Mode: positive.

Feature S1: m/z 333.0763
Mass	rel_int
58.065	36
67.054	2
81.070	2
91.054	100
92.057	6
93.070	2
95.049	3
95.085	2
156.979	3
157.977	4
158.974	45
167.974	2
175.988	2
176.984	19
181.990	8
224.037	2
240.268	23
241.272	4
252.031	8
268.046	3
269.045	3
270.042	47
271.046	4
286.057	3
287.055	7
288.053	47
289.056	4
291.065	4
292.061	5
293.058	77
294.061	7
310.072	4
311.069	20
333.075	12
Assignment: Probably not a sample metabolite as such: iron adduct ion, FeC14H22O4Na+. Confidence 0.69. Retention 7.1 min.

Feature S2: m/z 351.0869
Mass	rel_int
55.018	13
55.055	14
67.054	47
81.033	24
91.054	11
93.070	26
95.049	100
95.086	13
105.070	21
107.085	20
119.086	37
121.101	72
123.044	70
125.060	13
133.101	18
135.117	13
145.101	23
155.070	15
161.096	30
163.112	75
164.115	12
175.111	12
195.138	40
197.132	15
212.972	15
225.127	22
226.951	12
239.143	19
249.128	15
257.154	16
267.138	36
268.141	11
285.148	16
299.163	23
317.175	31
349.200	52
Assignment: Small ions: 155.070 C8H11O3+, 145.101 C11H13+, 135.117 C10H15+, 133.101 C10H13+, 125.060 C7H9O2+, 121.101 C9H13+, 119.086 C9H11+, 107.085 C8H11+, 105.070 C8H9+, 95.086 C7H11+, 93.070 C7H9+, 91.054 C7H7+, 67.054 C5H7+, 55.055 C4H7+, 55.018 C3H3O+. Ranked ion formulas (unconfirmed): C20H15O6+, score 0.09. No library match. Retention 7.1 min.

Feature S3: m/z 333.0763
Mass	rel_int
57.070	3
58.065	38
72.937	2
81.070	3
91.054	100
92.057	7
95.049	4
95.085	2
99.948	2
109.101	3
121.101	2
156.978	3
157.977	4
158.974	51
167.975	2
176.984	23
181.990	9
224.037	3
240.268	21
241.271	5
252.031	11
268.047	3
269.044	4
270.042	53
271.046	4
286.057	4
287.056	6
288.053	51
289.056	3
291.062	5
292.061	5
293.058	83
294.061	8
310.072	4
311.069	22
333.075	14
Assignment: Probably not a sample metabolite as such: iron adduct ion, FeC14H22O4Na+. Confidence 0.69. Retention 7.1 min.

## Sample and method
Acquired on: Q Exactive
Sample metadata: method: C18 reverse phase, positive ESI, Q Exactive; material: altertoxin II; run type: standard; extract: ethyl acetate
Dataset: Chemical and Genetic Fungal Diversity
Keywords: LCMS, ALTERNARIA
Repository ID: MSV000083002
